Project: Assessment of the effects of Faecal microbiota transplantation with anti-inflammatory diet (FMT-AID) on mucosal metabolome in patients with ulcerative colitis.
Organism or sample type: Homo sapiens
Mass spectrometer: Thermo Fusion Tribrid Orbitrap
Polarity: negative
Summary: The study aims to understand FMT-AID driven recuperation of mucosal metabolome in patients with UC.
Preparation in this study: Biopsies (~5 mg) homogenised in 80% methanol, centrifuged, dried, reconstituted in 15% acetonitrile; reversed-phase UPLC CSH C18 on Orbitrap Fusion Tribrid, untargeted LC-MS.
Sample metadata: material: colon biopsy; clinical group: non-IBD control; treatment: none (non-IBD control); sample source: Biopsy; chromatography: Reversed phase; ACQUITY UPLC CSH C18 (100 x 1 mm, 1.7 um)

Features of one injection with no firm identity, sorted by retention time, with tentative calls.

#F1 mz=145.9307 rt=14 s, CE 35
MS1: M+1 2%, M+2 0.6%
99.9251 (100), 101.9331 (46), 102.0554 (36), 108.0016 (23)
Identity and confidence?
Likely inorganic or metal-containing ion.

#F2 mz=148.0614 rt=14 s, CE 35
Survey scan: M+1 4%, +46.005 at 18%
120.0658 (100, C4H10NO3-), 70.0293 (54, C3H4NO-), 148.0608 (12, C5H10NO4- precursor), 130.0502 (9, C5H8NO3-)
Identity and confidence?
Tentative composition C5H10NO4-.
Ranked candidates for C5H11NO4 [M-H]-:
- N-[1,3-dihydroxy-2-(hydroxymethyl)propan-2-yl]formamide, O=CNC(CO)(CO)CO, p=0.24
- N-(2,3,4-trihydroxybutyl)formamide, O=CNCC(O)C(O)CO, p=0.10
- N-(1,3,4-trihydroxybutan-2-yl)formamide, O=CNC(CO)C(O)CO, p=0.04
- not listed, p=0.62

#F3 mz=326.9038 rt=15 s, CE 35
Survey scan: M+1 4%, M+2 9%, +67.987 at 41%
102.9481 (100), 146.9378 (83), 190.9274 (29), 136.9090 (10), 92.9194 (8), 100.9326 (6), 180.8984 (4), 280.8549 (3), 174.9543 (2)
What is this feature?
Likely inorganic or metal-containing ion.

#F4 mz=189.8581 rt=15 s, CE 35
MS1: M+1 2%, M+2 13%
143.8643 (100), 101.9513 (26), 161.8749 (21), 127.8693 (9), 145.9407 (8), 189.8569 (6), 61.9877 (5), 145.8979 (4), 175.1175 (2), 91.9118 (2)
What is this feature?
Likely inorganic or metal-containing ion.

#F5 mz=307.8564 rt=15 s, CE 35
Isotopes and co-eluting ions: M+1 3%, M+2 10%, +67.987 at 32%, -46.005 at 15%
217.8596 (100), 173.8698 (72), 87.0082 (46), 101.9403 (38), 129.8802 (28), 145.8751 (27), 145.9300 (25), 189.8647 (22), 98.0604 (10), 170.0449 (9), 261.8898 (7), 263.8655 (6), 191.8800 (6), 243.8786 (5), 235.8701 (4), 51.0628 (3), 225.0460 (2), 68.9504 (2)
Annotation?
Likely inorganic or metal-containing ion.

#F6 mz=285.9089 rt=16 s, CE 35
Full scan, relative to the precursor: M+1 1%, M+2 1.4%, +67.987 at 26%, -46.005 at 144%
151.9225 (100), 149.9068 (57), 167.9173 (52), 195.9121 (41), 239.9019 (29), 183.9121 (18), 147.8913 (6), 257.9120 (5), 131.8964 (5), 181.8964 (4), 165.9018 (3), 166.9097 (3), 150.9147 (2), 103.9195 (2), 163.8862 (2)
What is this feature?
Likely inorganic or metal-containing ion.

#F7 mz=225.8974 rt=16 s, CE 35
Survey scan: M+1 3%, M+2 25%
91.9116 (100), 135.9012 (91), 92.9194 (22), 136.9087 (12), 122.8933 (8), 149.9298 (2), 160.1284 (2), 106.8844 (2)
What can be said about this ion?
Likely inorganic or metal-containing ion.

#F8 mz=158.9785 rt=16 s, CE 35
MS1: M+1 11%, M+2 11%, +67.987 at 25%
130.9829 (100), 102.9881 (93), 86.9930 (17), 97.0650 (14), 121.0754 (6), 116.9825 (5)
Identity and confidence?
Likely magnesium adduct ion: MgC3H3O6-.

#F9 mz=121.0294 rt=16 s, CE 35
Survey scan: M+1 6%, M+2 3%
121.0287 (100, C7H5O2- precursor), 92.0261 (25, C6H4O-•), 93.0338 (6, C6H5O-), 75.0081 (4), 79.9813 (2)
Annotation?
[M-H]- of C7H6O2; a weak lead is 4-hydroxybenzaldehyde, O=Cc1ccc(O)cc1 or something close to it. Class: Organooxygen compounds.
Ranked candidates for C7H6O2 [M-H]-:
- 4-hydroxybenzaldehyde, O=Cc1ccc(O)cc1, p=0.32
- 3-Hydroxybenzaldehyde, O=Cc1cccc(O)c1, p=0.18
- 3-(hydroxymethylidene)cyclopenta-1,4-diene-1-carbaldehyde, O=CC1=CC(=CO)C=C1, p=0.04
- not listed, p=0.46

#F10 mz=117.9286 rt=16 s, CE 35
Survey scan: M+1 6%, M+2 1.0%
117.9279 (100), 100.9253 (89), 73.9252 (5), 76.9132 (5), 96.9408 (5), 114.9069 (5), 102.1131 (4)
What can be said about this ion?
Likely inorganic or metal-containing ion.

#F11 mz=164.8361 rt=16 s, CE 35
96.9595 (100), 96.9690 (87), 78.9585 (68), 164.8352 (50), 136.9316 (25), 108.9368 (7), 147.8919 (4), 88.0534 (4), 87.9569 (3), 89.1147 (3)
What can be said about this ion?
Likely inorganic or metal-containing ion. The spectrum may be mixed.

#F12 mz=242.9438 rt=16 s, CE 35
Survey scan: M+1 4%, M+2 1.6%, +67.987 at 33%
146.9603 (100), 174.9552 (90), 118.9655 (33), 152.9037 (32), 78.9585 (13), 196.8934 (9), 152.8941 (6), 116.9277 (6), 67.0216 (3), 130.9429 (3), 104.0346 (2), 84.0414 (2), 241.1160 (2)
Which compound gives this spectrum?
Likely inorganic or metal-containing ion.

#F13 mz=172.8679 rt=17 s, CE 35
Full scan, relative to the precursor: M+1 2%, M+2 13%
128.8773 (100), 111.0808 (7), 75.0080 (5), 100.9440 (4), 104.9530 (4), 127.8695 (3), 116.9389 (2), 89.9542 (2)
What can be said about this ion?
Likely inorganic or metal-containing ion.

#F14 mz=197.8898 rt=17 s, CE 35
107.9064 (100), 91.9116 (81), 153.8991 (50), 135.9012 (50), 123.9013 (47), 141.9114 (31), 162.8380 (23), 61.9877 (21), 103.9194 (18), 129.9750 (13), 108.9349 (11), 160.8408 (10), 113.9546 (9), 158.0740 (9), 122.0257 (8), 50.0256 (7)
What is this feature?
Likely inorganic or metal-containing ion. The spectrum may be mixed.

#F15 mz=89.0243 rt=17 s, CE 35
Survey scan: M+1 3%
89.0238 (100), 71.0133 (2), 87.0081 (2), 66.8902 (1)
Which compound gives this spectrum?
Tentative composition C3H5O3-.

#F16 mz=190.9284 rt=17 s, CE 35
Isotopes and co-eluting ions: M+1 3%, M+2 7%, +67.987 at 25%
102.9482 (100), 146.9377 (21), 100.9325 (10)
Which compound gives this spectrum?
Likely inorganic or metal-containing ion.

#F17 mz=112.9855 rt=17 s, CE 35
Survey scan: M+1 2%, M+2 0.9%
68.9952 (100, CF3-), 84.9900 (44, CF3O-), 112.9849 (30, C2F3O2- precursor), 69.0341 (10)
Identity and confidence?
Likely Trifluoroacetic acid, O=C(O)C(F)(F)F (C2HF3O2, [M-H]-). Class: Carboxylic acids and derivatives.
Ranked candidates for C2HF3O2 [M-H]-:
- Trifluoroacetic acid, O=C(O)C(F)(F)F, p=0.81
- not listed, p=0.19

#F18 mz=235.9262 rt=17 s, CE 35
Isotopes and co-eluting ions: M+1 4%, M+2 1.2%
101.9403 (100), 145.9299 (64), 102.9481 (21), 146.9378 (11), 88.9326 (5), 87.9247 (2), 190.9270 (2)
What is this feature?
Likely inorganic or metal-containing ion.

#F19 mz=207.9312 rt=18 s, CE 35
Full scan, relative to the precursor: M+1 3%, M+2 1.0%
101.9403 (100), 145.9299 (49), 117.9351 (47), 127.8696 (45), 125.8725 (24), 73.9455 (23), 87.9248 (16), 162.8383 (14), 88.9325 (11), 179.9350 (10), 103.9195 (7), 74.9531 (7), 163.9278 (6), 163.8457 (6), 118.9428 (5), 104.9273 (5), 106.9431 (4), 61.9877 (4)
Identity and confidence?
Likely inorganic or metal-containing ion.

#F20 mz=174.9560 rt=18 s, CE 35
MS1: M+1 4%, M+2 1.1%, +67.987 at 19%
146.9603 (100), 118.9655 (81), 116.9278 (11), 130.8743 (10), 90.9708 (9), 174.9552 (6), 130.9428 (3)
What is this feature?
Likely calcium adduct ion: CaC3H3O6-.

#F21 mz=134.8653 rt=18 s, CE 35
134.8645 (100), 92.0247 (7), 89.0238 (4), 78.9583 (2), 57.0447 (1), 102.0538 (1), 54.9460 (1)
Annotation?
No formula scored well. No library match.

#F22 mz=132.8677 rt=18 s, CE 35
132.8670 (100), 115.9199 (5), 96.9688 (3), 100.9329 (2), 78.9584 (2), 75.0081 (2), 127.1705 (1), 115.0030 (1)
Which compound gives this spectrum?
No formula scored well. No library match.

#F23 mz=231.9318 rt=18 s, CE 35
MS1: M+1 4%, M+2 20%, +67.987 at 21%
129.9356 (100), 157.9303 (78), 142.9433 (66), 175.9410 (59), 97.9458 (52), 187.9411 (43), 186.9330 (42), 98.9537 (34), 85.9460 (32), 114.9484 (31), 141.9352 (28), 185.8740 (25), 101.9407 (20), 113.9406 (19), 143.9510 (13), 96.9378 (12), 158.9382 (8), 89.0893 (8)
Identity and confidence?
Likely inorganic or metal-containing ion.

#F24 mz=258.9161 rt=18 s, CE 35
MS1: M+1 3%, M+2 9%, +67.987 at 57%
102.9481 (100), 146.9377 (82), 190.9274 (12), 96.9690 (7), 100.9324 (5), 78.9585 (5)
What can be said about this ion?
Likely inorganic or metal-containing ion.

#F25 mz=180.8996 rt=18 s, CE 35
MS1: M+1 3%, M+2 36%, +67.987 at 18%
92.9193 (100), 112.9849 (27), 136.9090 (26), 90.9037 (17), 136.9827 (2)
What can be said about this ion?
Likely inorganic or metal-containing ion.
